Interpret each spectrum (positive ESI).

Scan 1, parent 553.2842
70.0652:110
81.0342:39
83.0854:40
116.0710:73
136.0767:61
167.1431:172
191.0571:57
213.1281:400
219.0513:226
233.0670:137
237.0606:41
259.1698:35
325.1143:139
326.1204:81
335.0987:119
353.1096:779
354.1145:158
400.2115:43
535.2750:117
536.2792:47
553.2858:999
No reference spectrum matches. Formula: undetermined. Mass differences fit H2O to 535.2750. Low-mass fragments fit 116.0710 C5H10NO2+, 83.0854 C6H11+, 70.0652 C4H8N+. Observed at 474 s.

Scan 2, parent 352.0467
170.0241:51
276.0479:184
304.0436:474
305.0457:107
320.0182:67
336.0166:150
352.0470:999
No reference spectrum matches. Formula candidates: C10H14N3O9S+ 0.20. Mass differences fit CH4S to 304.0436. Observed at 673 s.

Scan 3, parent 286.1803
158.0596:50 C10H8NO+
159.0684:370
160.0735:90
167.0604:46
172.0761:325 C11H10NO+
173.0826:197
174.0856:55
184.0756:62 C12H10NO+
197.0815:50
268.1677:69
286.1801:999 C18H24NO2+ (precursor)
Ion formula probably C18H24NO2+. The call may need more than this one scan. (p = 0.63). Observed at 492 s.
Ranked candidates for C18H23NO2 [M+H]+: 1-hydroxy-2-(non-1-en-1-yl)quinolin-4-one, CCCCCCCC=Cc1cc(=O)c2ccccc2n1O, p=18%; not listed, p=82%

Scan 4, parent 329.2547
70.0650:129 C4H8N+
71.0864:12 C5H11+
81.0699:13 C6H9+
85.1015:22 C6H13+
95.0858:26 C7H11+
97.0759:13 C5H9N2+
111.9848:19
112.0873:75 C5H10N3+
114.1022:17 C5H12N3+
115.0865:36 C5H11N2O+
116.0706:215 C5H10NO2+
130.0979:58 C5H12N3O+
141.0127:25
144.0446:162 C9H6NO+
155.1427:25 C10H19O+
158.0922:143 C6H12N3O2+
172.1701:18 C10H22NO+
175.1191:114 C6H15N4O2+
187.0164:14
270.2073:33 C15H28NO3+ loss of CH5N3
312.2291:35 C16H30N3O3+ loss of NH3
329.2547:999 C16H33N4O3+ (precursor)
[M+H]+ of C16H32N4O3; a weak lead is C10:0 N-Acyl Arginine, CCCCCCCCCC(=O)NC(CCCNC(=N)N)C(=O)O or something close to it. The candidate was generated in silico. Class: Carboxylic acids and derivatives. (p = 0.50). Observed at 441 s.
Ranked candidates for C16H32N4O3 [M+H]+: C10:0 N-Acyl Arginine, CCCCCCCCCC(=O)NC(CCCNC(=N)N)C(=O)O (in silico), p=50%; not listed, p=50%

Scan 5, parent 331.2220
69.0695:49 C5H9+
104.0708:543 C4H10NO2+
115.0869:129 C5H11N2O+
135.1169:56 C10H15+
153.1275:258 C10H17O+
161.0924:298 C6H13N2O3+
182.1542:114 C11H20NO+
200.1651:221 C11H22NO2+
210.1492:109 C12H20NO2+
228.1598:999 C12H22NO3+
229.1642:102
283.0586:70
Ion formula probably C16H31N2O5+. (p = 0.69). Observed at 463 s.
Ranked candidates for C16H30N2O5 [M+H]+: CCCCCCCC(O)CC(=O)NCC(=O)NC(CC)C(=O)O (in silico), p=12%; not listed, p=88%

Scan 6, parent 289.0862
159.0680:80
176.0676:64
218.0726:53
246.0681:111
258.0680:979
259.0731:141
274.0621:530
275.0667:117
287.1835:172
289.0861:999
Ion formula probably C19H13O3+. (p = 0.86). Observed at 648 s.

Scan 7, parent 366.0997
104.0268:55 C4H7ClN+
110.0245:166 C5H4NO2+
110.0725:98 C5H8N3+
122.0607:69 C7H8NO+
126.0560:52 C6H8NO2+
138.0558:131 C7H8NO2+
139.0391:110 C7H7O3+
150.0786:99 C5H13ClN3+
151.0871:743 C8H11N2O+
152.0723:206 C8H10NO2+
156.0661:109 C7H10NO3+
205.0990:154
277.0518:136 C11H15Cl2N2O2+ loss of C3H7NO2
278.0355:69 C11H14Cl2NO3+ loss of C3H8N2O
295.0620:999 C11H17Cl2N2O3+ loss of C3H5NO
296.0465:858 C11H16Cl2NO4+ loss of C3H6N2
297.0575:392
298.0426:182
305.0465:212 C12H15Cl2N2O3+ loss of C2H7NO
306.0320:99 C12H14Cl2NO4+ loss of C2H8N2
307.0457:94
348.0895:336 C14H20Cl2N3O3+ loss of H2O
349.0729:585 C14H19Cl2N2O4+ loss of NH3
350.0808:194
351.0700:151
366.0997:119 C14H22Cl2N3O4+ (precursor)
Ion formula probably C14H22Cl2N3O4+. (p = 0.51). Observed at 120 s.

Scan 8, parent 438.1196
70.0655:71 C4H8N+
86.0971:24
104.0268:52 C4H7ClN+
110.0242:46 C5H4NO2+
115.0873:220 C5H11N2O+
139.0397:72 C7H7O3+
143.0825:198 C6H11N2O2+
152.0715:108 C8H10NO2+
157.0498:26
183.1497:23
206.0819:37
211.1452:66 C11H19N2O2+
213.1245:26
229.1557:98 C11H21N2O3+
242.0588:23
260.0255:25
278.0354:132 C11H14Cl2NO3+
280.0329:53 C8H11ClN3O6+
296.0458:999 C11H16Cl2NO4+
297.0496:119
298.0431:432 C14H14Cl2NO2+
299.0469:22
306.0297:59 C12H14Cl2NO4+
308.0276:21
326.2088:62
349.0725:27
350.0574:37
367.0829:292 C14H21Cl2N2O5+ loss of C3H5NO
368.0867:47
369.0800:124
420.1097:77 C17H24Cl2N3O5+ loss of H2O
422.1062:40
438.1197:684 C17H26Cl2N3O6+ (precursor)
[M+H]+ of C17H25Cl2N3O6; a weak lead is Bactobolin D, CC(N)C(=O)NC(C)C(=O)NC1C2CC(O)CC(O)=C2C(=O)OC1(C)C(Cl)Cl or something close to it. Class: Carboxylic acids and derivatives. (p = 0.63). Observed at 230 s.
Ranked candidates for C17H25Cl2N3O6 [M+H]+: Bactobolin D, CC(N)C(=O)NC(C)C(=O)NC1C2CC(O)CC(O)=C2C(=O)OC1(C)C(Cl)Cl, p=63%; not listed, p=37%

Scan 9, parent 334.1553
70.0649:44 C4H8N+
130.0654:999 C9H8N+
131.0687:111
289.0989:73 C18H13N2O2+ loss of C2H7N
334.1551:112 C20H20N3O2+ (precursor)
Likely formula C20H19N3O2 ([M+H]+, ion C20H20N3O2+). (p = 0.90). Observed at 390 s.

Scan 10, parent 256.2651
88.0763:125 C4H10NO+
102.0920:50 C5H12NO+
256.2647:999 C16H34NO+ (precursor)
Likely formula C16H33NO ([M+H]+, ion C16H34NO+). A better scan would help confirm this. (p = 0.85). Observed at 861 s.
Ranked candidates for C16H33NO [M+H]+: Palmitamide, CCCCCCCCCCCCCCCC(N)=O, p=28%; N-tetradecylacetamide, CCCCCCCCCCCCCCNC(C)=O, p=10%; 4-Dodecylmorpholine, CCCCCCCCCCCCN1CCOCC1, p=3%; not listed, p=59%

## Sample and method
Organism or sample type: Burkholderia thailandensis
MS platform: impact II
Material: bacterial culture extract
MassIVE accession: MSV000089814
